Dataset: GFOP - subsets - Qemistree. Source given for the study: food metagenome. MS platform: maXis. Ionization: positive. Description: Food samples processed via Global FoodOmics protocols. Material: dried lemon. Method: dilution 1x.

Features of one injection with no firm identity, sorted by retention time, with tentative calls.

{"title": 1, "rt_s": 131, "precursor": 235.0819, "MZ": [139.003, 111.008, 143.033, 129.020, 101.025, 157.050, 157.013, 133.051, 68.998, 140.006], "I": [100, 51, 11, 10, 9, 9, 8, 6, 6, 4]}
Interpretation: Likely formula C9H14O7 ([M+H]+, ion C9H15O7+). A better scan would help confirm this.
Structure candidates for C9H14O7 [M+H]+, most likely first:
- Trimethyl citrate, COC(=O)CC(O)(CC(=O)OC)C(=O)OC: 7%
- 3-ethoxycarbonyl-3-hydroxy-5-methoxy-5-oxopentanoic acid, CCOC(=O)C(O)(CC(=O)O)CC(=O)OC: 5%
- other: 88%
Peak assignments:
- 157.050: C7H9O4+
- 157.013: C6H5O5+
- 111.008: C5H3O3+
- 68.998: C3HO2+

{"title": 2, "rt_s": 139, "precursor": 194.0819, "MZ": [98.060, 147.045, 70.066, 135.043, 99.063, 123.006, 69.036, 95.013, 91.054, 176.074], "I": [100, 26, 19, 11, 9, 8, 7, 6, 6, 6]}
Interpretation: [M+H]+ of C10H11NO3; best candidate, uncertain: 1-[2-(furan-2-yl)-2-oxoethyl]pyrrolidin-2-one, O=C(CN1CCCC1=O)c1ccco1.
Structure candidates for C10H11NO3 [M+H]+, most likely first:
- 1-[2-(furan-2-yl)-2-oxoethyl]pyrrolidin-2-one, O=C(CN1CCCC1=O)c1ccco1: 62%
- other: 38%
Peak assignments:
- 147.045: C9H7O2+
- 98.060: C5H8NO+
- 95.013: C5H3O2+
- 91.054: C7H7+
- 70.066: C4H8N+

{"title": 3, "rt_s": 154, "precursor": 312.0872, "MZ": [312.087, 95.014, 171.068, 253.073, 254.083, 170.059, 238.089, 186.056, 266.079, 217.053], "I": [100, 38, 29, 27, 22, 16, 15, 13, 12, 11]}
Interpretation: Best ion formula, uncertain: C17H14NO5+.
Structure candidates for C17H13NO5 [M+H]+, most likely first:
- O=C(O)COc1ccc(NC(=O)c2ccco2)c2ccccc12 (in silico): 12%
- other: 88%
Peak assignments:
- 312.087: C17H14NO5+ (precursor)
- 254.083: C15H12NO3+
- 253.073: C15H11NO3+•
- 186.056: C11H8NO2+
- 171.068: C11H9NO+•
- 95.014: C5H3O2+

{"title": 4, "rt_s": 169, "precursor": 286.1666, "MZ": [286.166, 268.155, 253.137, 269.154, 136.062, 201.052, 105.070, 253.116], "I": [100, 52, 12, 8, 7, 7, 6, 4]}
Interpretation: Tentative formulas, best first: C14H24NO5+, score 0.60. Top candidate: [M+H]+ of C14H23NO5. If C14H24NO5+: assigned ions: 268.155 C14H22NO4+, 136.062 C4H10NO4+, 105.070 C8H9+.

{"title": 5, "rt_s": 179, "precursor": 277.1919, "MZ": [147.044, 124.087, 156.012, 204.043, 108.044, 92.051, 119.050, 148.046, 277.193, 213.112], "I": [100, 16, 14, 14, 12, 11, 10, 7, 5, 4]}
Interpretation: Likely formula C16H24N2O2 ([M+H]+, ion C16H25N2O2+).
Structure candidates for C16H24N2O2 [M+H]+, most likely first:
- NCCCCCCCNC(=O)C=Cc1ccc(O)cc1 (in silico): 17%
- other: 83%
Peak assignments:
- 277.193: C16H25N2O2+ (precursor)
- 147.044: C9H7O2+
- 119.050: C8H7O+

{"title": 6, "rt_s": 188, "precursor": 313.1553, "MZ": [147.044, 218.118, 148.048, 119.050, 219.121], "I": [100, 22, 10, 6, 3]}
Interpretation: Likely formula C18H20N2O3 ([M+H]+, ion C18H21N2O3+).
Structure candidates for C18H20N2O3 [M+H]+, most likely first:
- O=C(C=Cc1ccc(O)cc1)NCCCCn1ccccc1=O (in silico): 14%
- other: 86%
Peak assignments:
- 218.118: C13H16NO2+
- 147.044: C9H7O2+
- 119.050: C8H7O+

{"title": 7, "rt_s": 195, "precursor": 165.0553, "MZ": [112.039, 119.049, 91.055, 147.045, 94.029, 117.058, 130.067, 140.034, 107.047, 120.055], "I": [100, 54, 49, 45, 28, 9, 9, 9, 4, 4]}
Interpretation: Ion formula C9H9O3+; adduct and structure open. Likely class: Cinnamic acids and derivatives.
Peak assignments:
- 147.045: C9H7O2+
- 119.049: C8H7O+
- 91.055: C7H7+

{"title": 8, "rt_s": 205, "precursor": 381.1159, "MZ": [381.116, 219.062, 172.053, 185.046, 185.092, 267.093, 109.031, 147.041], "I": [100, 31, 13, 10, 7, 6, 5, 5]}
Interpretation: Ion formula C16H22NaO9+; adduct and structure open. A better scan would help confirm this.

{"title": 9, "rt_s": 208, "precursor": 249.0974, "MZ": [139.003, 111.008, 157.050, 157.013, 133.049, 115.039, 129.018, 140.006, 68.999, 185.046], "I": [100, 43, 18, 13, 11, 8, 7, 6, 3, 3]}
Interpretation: Likely formula C10H16O7 ([M+H]+, ion C10H17O7+). Much of the strong signal is not assigned to this ion.

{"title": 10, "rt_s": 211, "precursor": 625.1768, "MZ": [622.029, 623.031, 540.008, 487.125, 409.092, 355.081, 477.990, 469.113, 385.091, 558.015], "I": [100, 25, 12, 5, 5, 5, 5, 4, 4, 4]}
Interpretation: Ion formula C28H33O16+; adduct and structure open. Much of the strong signal is not assigned to this ion.

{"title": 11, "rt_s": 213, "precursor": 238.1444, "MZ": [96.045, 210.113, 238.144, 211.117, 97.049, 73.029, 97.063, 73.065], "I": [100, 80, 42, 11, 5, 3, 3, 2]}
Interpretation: Best ion formula, uncertain: C13H20NO3+.
Peak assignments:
- 238.144: C13H20NO3+ (precursor)
- 210.113: C11H16NO3+
- 96.045: C5H6NO+

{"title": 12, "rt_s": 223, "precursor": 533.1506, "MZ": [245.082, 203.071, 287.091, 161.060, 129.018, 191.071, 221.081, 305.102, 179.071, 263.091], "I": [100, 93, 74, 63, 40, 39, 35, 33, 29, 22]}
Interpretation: Best ion formula, uncertain: C22H29O15+. This ion alone may not settle the call.
Peak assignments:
- 305.102: C16H17O6+
- 287.091: C16H15O5+
- 263.091: C14H15O5+
- 245.082: C14H13O4+
- 221.081: C12H13O4+
- 203.071: C12H11O3+
- 191.071: C11H11O3+
- 179.071: C10H11O3+
- 161.060: C10H9O2+
- 129.018: C5H5O4+

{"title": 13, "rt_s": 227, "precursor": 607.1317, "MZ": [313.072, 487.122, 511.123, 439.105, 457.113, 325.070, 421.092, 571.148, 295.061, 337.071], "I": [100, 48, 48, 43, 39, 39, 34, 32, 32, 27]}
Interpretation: Best ion formula, uncertain: C27H27O16+.
Peak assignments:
- 511.123: C26H23O11+
- 457.113: C23H21O10+
- 439.105: C23H19O9+
- 421.092: C23H17O8+
- 337.071: C19H13O6+
- 313.072: C17H13O6+
- 295.061: C17H11O5+

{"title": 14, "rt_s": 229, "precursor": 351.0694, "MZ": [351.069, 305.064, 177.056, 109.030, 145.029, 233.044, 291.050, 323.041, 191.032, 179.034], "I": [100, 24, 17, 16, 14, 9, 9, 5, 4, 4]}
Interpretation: Best ion formula, uncertain: C14H16NaO9+.
Peak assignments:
- 351.069: C14H16NaO9+ (precursor)
- 305.064: C13H14NaO7+
- 233.044: C10H10NaO5+
- 191.032: C8H8NaO4+
- 179.034: C9H7O4+
- 177.056: C10H9O3+
- 145.029: C9H5O2+

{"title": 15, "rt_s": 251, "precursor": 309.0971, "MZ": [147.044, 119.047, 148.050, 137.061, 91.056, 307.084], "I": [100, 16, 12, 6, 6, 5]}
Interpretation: Tentatively O=C(C=Cc1ccc(O)cc1)OC1C(O)OC(CO)C(O)C1O or a related isomer (C15H18O8, [M+H-H2O]+).
Peak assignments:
- 147.044: C9H7O2+
- 137.061: C8H9O2+
